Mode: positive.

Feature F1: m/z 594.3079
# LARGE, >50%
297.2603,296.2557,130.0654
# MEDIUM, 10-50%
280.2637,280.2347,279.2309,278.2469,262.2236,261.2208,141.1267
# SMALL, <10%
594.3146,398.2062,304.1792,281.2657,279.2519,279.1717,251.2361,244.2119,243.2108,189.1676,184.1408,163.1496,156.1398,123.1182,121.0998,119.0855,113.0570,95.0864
Small ions: 130.0654 C9H8N+, 123.1182 C9H15+. No confident formula. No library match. Retention time: 425 s.

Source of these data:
Source given for the study: unidentified soil organisms
Instrument: TripleTOF 5600
Study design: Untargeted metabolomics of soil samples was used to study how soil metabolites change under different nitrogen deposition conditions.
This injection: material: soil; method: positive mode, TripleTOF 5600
Dataset: Nitrogen deposition soil samples
Repository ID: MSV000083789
